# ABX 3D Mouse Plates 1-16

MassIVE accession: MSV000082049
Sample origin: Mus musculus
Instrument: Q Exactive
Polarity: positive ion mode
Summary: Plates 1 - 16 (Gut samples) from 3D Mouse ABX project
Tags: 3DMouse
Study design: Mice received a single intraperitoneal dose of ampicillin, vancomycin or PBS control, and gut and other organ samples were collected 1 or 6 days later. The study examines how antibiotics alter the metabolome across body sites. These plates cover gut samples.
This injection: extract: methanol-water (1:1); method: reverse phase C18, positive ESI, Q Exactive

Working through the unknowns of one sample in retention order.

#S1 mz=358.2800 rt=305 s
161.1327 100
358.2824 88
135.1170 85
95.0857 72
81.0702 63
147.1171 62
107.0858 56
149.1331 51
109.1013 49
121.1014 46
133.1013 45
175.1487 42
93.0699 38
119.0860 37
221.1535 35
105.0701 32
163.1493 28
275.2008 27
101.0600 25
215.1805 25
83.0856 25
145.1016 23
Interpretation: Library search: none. No formula scored well. By mass alone: 149.1331 C11H17+, 147.1171 C11H15+, 145.1016 C11H13+, 135.1170 C10H15+, 133.1013 C10H13+, 121.1014 C9H13+, 119.0860 C9H11+, 109.1013 C8H13+, 107.0858 C8H11+, 105.0701 C8H9+, 101.0600 C5H9O2+, 95.0857 C7H11+, 93.0699 C7H9+, 83.0856 C6H11+, 81.0702 C6H9+.

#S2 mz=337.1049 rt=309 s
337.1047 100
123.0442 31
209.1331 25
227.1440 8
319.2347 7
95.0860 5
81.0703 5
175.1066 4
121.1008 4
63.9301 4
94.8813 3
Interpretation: Tentative composition C18H18NaO5+.
Chance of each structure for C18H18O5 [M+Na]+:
  0.11 ethenyl 1-(4-phenoxyphenoxy)propan-2-yl carbonate, C=COC(=O)OC(C)COc1ccc(Oc2ccccc2)cc1
  0.89 something else
Peaks:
  81.0703 C6H9+
  95.0860 C7H11+
  121.1008 C9H13+
  123.0442 C7H7O2+
  209.1331 C16H17+
  337.1047 C18H18NaO5+ (precursor)

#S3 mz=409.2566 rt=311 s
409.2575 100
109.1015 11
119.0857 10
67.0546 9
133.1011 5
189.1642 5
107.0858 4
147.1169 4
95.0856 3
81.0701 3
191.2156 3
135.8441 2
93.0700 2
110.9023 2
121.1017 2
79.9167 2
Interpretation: Tentative composition C21H38NaO6+. This ion alone may not settle the call.
Peaks:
  67.0546 C5H7+
  81.0701 C6H9+
  93.0700 C7H9+
  95.0856 C7H11+
  107.0858 C8H11+
  109.1015 C8H13+
  119.0857 C9H11+
  121.1017 C9H13+
  133.1011 C10H13+
  147.1169 C11H15+
  189.1642 C14H21+
  409.2575 C21H38NaO6+ (precursor)

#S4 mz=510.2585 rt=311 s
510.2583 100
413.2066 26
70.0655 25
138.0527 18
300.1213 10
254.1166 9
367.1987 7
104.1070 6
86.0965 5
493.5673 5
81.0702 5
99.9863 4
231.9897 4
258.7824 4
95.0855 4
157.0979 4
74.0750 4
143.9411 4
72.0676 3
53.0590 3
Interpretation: Ion C26H37N3NaO6+, likely [M+Na]+ of C26H37N3O6; structure open.
Peaks:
  70.0655 C4H8N+
  81.0702 C6H9+
  86.0965 C5H12N+
  95.0855 C7H11+
  104.1070 C5H14NO+
  138.0527 C5H9NNaO2+
  157.0979 C7H13N2O2+
  254.1166 C14H17NNaO2+
  300.1213 C15H19NNaO4+
  367.1987 C20H28N2NaO3+
  510.2583 C26H37N3NaO6+ (precursor)

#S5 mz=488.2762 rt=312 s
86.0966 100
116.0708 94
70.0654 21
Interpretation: Tentative composition C26H38N3O6+. Class: Carboxylic acids and derivatives.
Peaks:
  70.0654 C4H8N+
  86.0966 C5H12N+
  116.0708 C5H10NO2+

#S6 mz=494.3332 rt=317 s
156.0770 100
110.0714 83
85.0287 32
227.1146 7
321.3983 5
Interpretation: Tentative composition C25H44N5O5+. A better scan would help confirm this.
Peaks:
  85.0287 C4H5O2+
  110.0714 C5H8N3+
  156.0770 C6H10N3O2+
  227.1146 C9H15N4O3+

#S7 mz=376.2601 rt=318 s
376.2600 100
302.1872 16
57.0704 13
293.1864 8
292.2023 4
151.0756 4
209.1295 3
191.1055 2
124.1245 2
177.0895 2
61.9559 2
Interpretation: [M+H]+ of C21H33N3O3, probably CC(C)(C)C(=O)Nc1cc(NC(=O)C(C)(C)C)cc(NC(=O)C(C)(C)C)c1.
Chance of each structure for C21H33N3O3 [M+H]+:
  0.72 CC(C)(C)C(=O)Nc1cc(NC(=O)C(C)(C)C)cc(NC(=O)C(C)(C)C)c1
  0.28 something else
Peaks:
  57.0704 C4H9+ (piece *C(C)(C)C)
  151.0756 C9H11O2+
  177.0895 C9H11N3O+•
  191.1055 C10H13N3O+•
  209.1295 C11H17N2O2+
  292.2023 C16H26N3O2+ (piece *Nc1cc(NC(=O)C(C)(C)C)cc(NC(=O)C(C)(C)C)c1)
  293.1864 C16H25N2O3+ (loss of C5H9N)
  302.1872 C17H24N3O2+ (loss of C4H10O)
  376.2600 C21H34N3O3+ (precursor)

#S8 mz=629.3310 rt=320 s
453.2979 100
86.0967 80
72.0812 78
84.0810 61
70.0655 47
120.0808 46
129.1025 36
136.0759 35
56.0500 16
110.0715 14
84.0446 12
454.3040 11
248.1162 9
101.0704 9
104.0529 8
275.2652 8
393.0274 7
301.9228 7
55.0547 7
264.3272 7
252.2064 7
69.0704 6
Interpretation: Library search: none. Candidate ion formulas, none certain: C29H50N4O9P+ (86% of fragment height). Neutral losses: C6H8O6 to 453.2979. By mass alone: 136.0759 C8H10NO+, 120.0808 C8H10N+, 110.0715 C5H8N3+, 101.0704 C4H9N2O+, 86.0967 C5H12N+, 84.0810 C5H10N+, 84.0446 C4H6NO+, 72.0812 C4H10N+, 70.0655 C4H8N+, 69.0704 C5H9+, 56.0500 C3H6N+, 55.0547 C4H7+.

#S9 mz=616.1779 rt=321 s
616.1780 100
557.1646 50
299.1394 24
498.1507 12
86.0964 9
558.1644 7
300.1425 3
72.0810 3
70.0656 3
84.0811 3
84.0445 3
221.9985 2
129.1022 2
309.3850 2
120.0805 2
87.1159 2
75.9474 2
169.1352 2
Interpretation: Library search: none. No formula scored well. By mass alone: 86.0964 C5H12N+, 84.0811 C5H10N+, 84.0445 C4H6NO+, 72.0810 C4H10N+, 70.0656 C4H8N+.

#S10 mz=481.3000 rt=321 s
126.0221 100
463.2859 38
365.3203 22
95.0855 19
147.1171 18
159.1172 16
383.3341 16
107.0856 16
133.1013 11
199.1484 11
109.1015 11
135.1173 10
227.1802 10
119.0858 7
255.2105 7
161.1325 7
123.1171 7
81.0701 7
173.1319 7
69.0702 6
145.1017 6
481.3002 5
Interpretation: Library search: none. No formula scored well. By mass alone: 161.1325 C12H17+, 159.1172 C12H15+, 147.1171 C11H15+, 145.1017 C11H13+, 135.1173 C10H15+, 133.1013 C10H13+, 123.1171 C9H15+, 119.0858 C9H11+, 109.1015 C8H13+, 107.0856 C8H11+, 95.0855 C7H11+, 81.0701 C6H9+, 69.0702 C5H9+.

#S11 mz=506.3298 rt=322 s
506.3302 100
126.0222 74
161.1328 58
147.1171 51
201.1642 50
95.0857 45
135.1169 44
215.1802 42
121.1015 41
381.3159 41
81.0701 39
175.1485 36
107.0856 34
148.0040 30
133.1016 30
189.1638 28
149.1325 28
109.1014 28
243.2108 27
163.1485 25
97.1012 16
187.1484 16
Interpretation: Tentatively 3alpha,7alpha-dihydroxy-5beta-cholestan-26-oyl taurine, CC(CCCC(C)C1CCC2C3C(O)CC4CC(O)CCC4(C)C3CCC12C)C(=O)NCCS(=O)(=O)O or a related isomer (C29H51NO6S, [M+H-2H2O]+). Class: Steroids and steroid derivatives.
Chance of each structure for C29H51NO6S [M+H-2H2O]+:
  0.39 3alpha,7alpha-dihydroxy-5beta-cholestan-26-oyl taurine, CC(CCCC(C)C1CCC2C3C(O)CC4CC(O)CCC4(C)C3CCC12C)C(=O)NCCS(=O)(=O)O
  0.61 something else
Peaks:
  81.0701 C6H9+
  95.0857 C7H11+
  97.1012 C7H13+
  107.0856 C8H11+
  109.1014 C8H13+
  121.1015 C9H13+
  126.0222 C2H8NO3S+
  133.1016 C10H13+
  135.1169 C10H15+
  147.1171 C11H15+
  149.1325 C11H17+
  161.1328 C12H17+
  163.1485 C12H19+
  175.1485 C13H19+
  187.1484 C14H19+
  189.1638 C14H21+
  201.1642 C15H21+
  215.1802 C16H23+
  243.2108 C18H27+
  381.3159 C27H41O+
  506.3302 C29H48NO4S+ (precursor)

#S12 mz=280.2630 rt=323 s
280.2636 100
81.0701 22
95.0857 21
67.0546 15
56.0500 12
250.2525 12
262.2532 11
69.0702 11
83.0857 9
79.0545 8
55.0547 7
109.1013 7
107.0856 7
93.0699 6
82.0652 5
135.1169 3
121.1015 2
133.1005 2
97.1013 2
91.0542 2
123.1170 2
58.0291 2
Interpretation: Tentatively the lipid SPB 18:2;O2 (C18H35NO2, [M+H-H2O]+).
Peaks:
  55.0547 C4H7+
  56.0500 C3H6N+
  58.0291 C2H4NO+
  67.0546 C5H7+
  69.0702 C5H9+
  79.0545 C6H7+
  81.0701 C6H9+
  82.0652 C5H8N+
  83.0857 C6H11+
  91.0542 C7H7+
  93.0699 C7H9+
  95.0857 C7H11+
  97.1013 C7H13+
  107.0856 C8H11+
  109.1013 C8H13+
  121.1015 C9H13+
  123.1170 C9H15+
  133.1005 C10H13+
  135.1169 C10H15+
  250.2525 C17H32N+ (loss of CH2O)
  262.2532 C18H32N+ (loss of H2O)
  280.2636 C18H34NO+ (precursor)

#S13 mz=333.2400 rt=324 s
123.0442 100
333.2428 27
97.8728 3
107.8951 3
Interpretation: Tentative composition C19H34NaO3+.
Chance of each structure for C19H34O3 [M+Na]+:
  0.27 S-Methoprene, COC(C)(C)CCCC(C)CC=CC(C)=CC(=O)OC(C)C
  0.73 something else
Peaks:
  123.0442 C7H7O2+
  333.2428 C19H34NaO3+ (precursor)

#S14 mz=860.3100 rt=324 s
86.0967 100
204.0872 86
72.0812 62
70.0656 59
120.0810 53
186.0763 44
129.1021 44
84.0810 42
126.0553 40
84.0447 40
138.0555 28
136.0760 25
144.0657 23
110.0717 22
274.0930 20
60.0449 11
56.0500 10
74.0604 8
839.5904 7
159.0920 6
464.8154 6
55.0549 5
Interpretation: Tentative composition C33H54N3O23+. A better scan would help confirm this.
Peaks:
  55.0549 C4H7+
  56.0500 C3H6N+
  60.0449 C2H6NO+
  70.0656 C4H8N+
  72.0812 C4H10N+
  74.0604 C3H8NO+
  84.0447 C4H6NO+
  84.0810 C5H10N+
  86.0967 C5H12N+
  110.0717 C5H8N3+
  120.0810 C8H10N+
  126.0553 C6H8NO2+
  136.0760 C8H10NO+
  138.0555 C7H8NO2+
  144.0657 C6H10NO3+
  159.0920 C10H11N2+
  186.0763 C8H12NO4+
  204.0872 C8H14NO5+
  274.0930 C11H16NO7+

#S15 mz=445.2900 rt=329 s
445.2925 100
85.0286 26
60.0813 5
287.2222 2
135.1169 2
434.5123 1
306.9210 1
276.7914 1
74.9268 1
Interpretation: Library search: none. Candidate ion formulas, none certain: C22H41N2O7+ (69% of fragment height). By mass alone: 135.1169 C10H15+, 85.0286 C4H5O2+, 60.0813 C3H10N+.

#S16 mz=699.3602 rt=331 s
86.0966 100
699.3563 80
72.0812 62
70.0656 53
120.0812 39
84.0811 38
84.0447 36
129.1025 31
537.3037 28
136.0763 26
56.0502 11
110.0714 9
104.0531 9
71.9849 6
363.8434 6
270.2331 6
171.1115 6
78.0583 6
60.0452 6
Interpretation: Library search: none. No formula scored well. By mass alone: 136.0763 C8H10NO+, 120.0812 C8H10N+, 110.0714 C5H8N3+, 86.0966 C5H12N+, 84.0811 C5H10N+, 84.0447 C4H6NO+, 72.0812 C4H10N+, 70.0656 C4H8N+, 60.0452 C2H6NO+, 56.0502 C3H6N+.

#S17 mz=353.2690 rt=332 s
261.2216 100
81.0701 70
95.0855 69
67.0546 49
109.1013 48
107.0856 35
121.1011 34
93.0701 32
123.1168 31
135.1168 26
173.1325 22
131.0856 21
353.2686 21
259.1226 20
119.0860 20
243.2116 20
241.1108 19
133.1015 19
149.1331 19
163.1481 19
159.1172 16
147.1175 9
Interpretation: Tentatively the lipid MG 18:3 (C21H36O4, [M+H]+).
Peaks:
  67.0546 C5H7+
  81.0701 C6H9+
  93.0701 C7H9+
  95.0855 C7H11+
  107.0856 C8H11+
  109.1013 C8H13+
  119.0860 C9H11+
  121.1011 C9H13+
  123.1168 C9H15+
  131.0856 C10H11+
  133.1015 C10H13+
  135.1168 C10H15+
  147.1175 C11H15+
  149.1331 C11H17+
  159.1172 C12H15+
  163.1481 C12H19+
  173.1325 C13H17+
  243.2116 C18H27+
  261.2216 C18H29O+ (loss of C3H8O3)
  353.2686 C21H37O4+ (precursor)

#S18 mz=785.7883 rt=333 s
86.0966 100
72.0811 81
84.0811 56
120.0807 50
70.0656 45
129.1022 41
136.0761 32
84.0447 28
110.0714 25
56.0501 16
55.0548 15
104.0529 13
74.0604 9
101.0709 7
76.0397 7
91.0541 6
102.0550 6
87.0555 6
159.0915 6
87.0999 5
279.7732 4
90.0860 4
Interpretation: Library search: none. No formula scored well. By mass alone: 159.0915 C10H11N2+, 136.0761 C8H10NO+, 120.0807 C8H10N+, 110.0714 C5H8N3+, 102.0550 C4H8NO2+, 101.0709 C4H9N2O+, 91.0541 C7H7+, 87.0555 C3H7N2O+, 86.0966 C5H12N+, 84.0811 C5H10N+, 84.0447 C4H6NO+, 76.0397 C2H6NO2+, 74.0604 C3H8NO+, 72.0811 C4H10N+, 70.0656 C4H8N+, 56.0501 C3H6N+, 55.0548 C4H7+.

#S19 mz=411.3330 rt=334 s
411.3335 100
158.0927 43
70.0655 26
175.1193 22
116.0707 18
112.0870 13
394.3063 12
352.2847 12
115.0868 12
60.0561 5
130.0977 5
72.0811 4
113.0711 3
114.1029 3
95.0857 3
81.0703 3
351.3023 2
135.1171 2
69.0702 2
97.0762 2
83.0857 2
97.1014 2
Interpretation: Tentatively the lipid FA 16:1 amide of arginine (C22H42N4O3, [M+H]+).
Peaks:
  69.0702 C5H9+
  70.0655 C4H8N+
  72.0811 C4H10N+
  81.0703 C6H9+
  83.0857 C6H11+
  95.0857 C7H11+
  97.0762 C5H9N2+
  97.1014 C7H13+
  112.0870 C5H10N3+
  113.0711 C5H9N2O+
  114.1029 C5H12N3+
  115.0868 C5H11N2O+
  116.0707 C5H10NO2+
  130.0977 C5H12N3O+
  135.1171 C10H15+
  158.0927 C6H12N3O2+
  175.1193 C6H15N4O2+
  351.3023 C21H39N2O2+ (loss of CH4N2O)
  352.2847 C21H38NO3+ (loss of CH5N3)
  394.3063 C22H40N3O3+ (loss of NH3)
  411.3335 C22H43N4O3+ (precursor)

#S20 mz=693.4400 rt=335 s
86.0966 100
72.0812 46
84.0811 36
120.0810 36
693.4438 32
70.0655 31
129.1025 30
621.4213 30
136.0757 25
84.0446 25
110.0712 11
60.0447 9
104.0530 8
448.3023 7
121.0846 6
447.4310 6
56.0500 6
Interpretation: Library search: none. No formula scored well. By mass alone: 136.0757 C8H10NO+, 120.0810 C8H10N+, 110.0712 C5H8N3+, 86.0966 C5H12N+, 84.0811 C5H10N+, 84.0446 C4H6NO+, 72.0812 C4H10N+, 70.0655 C4H8N+, 60.0447 C2H6NO+, 56.0500 C3H6N+.

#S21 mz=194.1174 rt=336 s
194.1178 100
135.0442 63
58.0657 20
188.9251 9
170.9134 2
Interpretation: Tentatively (4-carboxyphenyl)methyl-trimethylazanium, C[N+](C)(C)Cc1ccc(C(=O)O)cc1 (C11H16NO2, [M]+).
Chance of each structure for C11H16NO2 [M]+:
  0.57 (4-carboxyphenyl)methyl-trimethylazanium, C[N+](C)(C)Cc1ccc(C(=O)O)cc1
  0.06 (3-carboxyphenyl)methyl-trimethylazanium, C[N+](C)(C)Cc1cccc(C(=O)O)c1
  0.37 something else
Peaks:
  58.0657 C3H8N+
  135.0442 C8H7O2+ (loss of C3H9N)
  194.1178 C11H16NO2+ (precursor)

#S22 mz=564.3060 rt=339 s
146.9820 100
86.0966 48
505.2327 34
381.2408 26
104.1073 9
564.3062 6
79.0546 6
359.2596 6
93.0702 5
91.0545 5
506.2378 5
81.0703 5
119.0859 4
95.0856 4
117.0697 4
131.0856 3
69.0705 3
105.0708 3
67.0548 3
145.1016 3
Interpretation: Likely the lipid LPC 20:5 (C28H48NO7P, [M+Na]+).
Peaks:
  79.0546 C6H7+
  81.0703 C6H9+
  86.0966 C5H12N+
  91.0545 C7H7+
  93.0702 C7H9+
  104.1073 C5H14NO+
  119.0859 C9H11+
  146.9820 C2H5NaO4P+
  359.2596 C23H35O3+
  505.2327 C25H39NaO7P+ (loss of C3H9N)
  564.3062 C28H48NNaO7P+ (precursor)
